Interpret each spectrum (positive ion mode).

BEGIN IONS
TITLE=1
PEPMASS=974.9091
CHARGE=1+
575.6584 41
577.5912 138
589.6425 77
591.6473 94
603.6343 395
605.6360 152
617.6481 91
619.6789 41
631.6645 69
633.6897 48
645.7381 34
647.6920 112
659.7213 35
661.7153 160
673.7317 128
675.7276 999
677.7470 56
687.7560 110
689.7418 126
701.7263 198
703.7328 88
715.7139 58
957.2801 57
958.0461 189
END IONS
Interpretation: Tentative composition C62H120NO6+. Retention 31.0 min.

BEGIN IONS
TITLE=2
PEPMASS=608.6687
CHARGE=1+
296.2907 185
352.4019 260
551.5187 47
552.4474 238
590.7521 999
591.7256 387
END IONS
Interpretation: Reads as inorganic or metal-containing ion. A better scan would help confirm this. Retention 31.0 min.

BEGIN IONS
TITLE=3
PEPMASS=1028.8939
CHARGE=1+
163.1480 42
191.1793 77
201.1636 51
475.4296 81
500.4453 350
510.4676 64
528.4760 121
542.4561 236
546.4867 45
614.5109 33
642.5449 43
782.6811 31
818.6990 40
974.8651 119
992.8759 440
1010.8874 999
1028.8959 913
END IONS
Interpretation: Losses from the precursor: 2 H2O to 992.8759, 3 H2O to 974.8651. No formula scored well. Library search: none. Retention 31.1 min.

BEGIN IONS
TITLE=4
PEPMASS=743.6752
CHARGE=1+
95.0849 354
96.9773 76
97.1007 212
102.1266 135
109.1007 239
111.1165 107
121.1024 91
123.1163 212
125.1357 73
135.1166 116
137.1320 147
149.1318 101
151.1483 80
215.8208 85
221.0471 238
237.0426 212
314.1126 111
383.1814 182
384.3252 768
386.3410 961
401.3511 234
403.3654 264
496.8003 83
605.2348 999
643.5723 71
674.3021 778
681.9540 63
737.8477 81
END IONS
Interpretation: Tentative composition C49H88N2NaO+. A better scan would help confirm this. Retention 31.1 min.
Assigned peaks: 403.3654 = C24H48N2NaO+; 401.3511 = C26H45N2O+; 386.3410 = C26H44NO+; 384.3252 = C26H42NO+; 151.1483 = C11H19+; 149.1318 = C11H17+; 137.1320 = C10H17+; 135.1166 = C10H15+; 123.1163 = C9H15+; 111.1165 = C8H15+; 109.1007 = C8H13+; 102.1266 = C6H16N+; 97.1007 = C7H13+; 95.0849 = C7H11+

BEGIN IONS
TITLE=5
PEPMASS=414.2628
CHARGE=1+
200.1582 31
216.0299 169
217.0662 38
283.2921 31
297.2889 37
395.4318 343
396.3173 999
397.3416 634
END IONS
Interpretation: The ion is C25H36NO4+. A better scan would help confirm this. Some main peaks are unassigned, so the spectrum may be mixed. Retention 31.1 min.

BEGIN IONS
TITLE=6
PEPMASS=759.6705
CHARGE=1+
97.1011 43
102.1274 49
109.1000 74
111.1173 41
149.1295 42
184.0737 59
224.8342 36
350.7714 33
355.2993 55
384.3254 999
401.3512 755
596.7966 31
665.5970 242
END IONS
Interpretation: Candidate ion formulas, none certain: C46H87N4O4+ (score 0.14, explains 73%). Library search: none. Retention 31.2 min.

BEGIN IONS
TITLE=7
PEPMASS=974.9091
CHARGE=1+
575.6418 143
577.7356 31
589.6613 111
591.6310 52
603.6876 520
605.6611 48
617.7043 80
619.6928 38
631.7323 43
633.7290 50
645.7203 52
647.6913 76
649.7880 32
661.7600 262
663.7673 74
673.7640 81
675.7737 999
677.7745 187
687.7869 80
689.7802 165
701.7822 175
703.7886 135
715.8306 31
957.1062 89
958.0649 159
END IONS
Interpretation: Tentative composition C62H120NO6+. Retention 31.2 min.

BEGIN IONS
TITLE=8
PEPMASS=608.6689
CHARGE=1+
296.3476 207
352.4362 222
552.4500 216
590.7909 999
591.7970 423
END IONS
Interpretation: Reads as inorganic or metal-containing ion. A better scan would help confirm this. Retention 31.2 min.

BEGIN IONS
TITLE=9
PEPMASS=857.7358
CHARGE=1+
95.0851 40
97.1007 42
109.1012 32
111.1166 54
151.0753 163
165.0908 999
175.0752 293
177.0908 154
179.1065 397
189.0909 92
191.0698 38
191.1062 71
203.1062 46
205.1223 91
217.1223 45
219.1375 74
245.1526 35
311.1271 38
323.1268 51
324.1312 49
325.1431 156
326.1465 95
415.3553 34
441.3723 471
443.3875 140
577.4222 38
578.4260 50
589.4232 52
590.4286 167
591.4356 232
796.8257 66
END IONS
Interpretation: By mass alone: 151.0753 C9H11O2+, 111.1166 C8H15+. No formula scored well. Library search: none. Retention 31.2 min.

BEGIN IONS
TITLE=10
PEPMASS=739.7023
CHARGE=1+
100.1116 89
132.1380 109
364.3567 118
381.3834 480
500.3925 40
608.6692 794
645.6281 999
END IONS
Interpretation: By mass alone: 132.1380 C7H18NO+, 100.1116 C6H14N+. Candidate ion formulas, none certain: C49H91N2O2+ (score 0.18, explains 78%). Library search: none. Retention 31.2 min.

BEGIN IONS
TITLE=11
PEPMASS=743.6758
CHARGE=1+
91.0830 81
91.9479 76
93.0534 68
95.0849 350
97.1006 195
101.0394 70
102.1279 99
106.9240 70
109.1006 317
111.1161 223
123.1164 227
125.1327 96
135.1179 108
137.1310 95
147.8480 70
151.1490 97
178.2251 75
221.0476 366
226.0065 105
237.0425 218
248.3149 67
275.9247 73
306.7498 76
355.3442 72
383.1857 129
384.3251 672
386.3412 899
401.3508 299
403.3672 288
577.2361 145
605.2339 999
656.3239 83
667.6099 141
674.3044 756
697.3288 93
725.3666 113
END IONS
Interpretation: By mass alone: 125.1327 C9H17+, 123.1164 C9H15+, 111.1161 C8H15+, 109.1006 C8H13+, 102.1279 C6H16N+, 97.1006 C7H13+, 95.0849 C7H11+. No formula scored well. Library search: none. Retention 31.3 min.

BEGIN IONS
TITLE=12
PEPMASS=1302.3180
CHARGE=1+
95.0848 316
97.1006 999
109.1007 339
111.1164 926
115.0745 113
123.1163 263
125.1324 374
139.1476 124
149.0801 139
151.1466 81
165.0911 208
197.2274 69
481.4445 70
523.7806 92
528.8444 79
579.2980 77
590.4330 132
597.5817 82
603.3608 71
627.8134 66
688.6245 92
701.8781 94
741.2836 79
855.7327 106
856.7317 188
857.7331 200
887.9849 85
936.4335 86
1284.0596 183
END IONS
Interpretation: By mass alone: 165.0911 C10H13O2+, 139.1476 C10H19+, 125.1324 C9H17+, 123.1163 C9H15+, 111.1164 C8H15+, 109.1007 C8H13+, 97.1006 C7H13+, 95.0848 C7H11+. No formula scored well. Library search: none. Retention 31.4 min.

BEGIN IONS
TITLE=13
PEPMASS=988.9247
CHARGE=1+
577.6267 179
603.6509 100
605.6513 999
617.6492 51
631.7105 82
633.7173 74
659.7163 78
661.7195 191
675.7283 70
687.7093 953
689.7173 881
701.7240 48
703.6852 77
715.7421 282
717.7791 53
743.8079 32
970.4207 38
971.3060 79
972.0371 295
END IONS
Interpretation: Tentative composition C63H122NO6+. Retention 31.4 min.

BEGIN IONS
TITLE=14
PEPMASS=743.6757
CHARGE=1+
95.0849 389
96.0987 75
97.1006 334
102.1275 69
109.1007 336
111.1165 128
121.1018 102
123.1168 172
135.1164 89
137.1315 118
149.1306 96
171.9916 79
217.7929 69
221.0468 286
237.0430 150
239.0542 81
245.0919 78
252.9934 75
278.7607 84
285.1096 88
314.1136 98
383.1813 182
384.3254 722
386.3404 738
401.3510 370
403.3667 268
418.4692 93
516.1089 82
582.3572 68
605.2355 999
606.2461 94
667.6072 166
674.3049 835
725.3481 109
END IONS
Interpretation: By mass alone: 137.1315 C10H17+, 135.1164 C10H15+, 123.1168 C9H15+, 111.1165 C8H15+, 109.1007 C8H13+, 102.1275 C6H16N+, 97.1006 C7H13+, 95.0849 C7H11+. No formula scored well. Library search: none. Retention 31.4 min.

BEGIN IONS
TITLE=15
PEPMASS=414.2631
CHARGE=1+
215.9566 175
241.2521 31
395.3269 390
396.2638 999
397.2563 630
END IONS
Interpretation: The ion is C25H36NO4+. A better scan would help confirm this. Some main peaks are unassigned, so the spectrum may be mixed. Retention 31.5 min.

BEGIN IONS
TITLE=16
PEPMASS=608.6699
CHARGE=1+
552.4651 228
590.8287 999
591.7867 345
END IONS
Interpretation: Reads as inorganic or metal-containing ion. A better scan would help confirm this. Retention 31.5 min.

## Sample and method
Source given for the study: soil microbial community
Mass spectrometer: LTQ Orbitrap Velos Pro
Time: 20 min after wet-up
Material: arid grassland soil
Treatment: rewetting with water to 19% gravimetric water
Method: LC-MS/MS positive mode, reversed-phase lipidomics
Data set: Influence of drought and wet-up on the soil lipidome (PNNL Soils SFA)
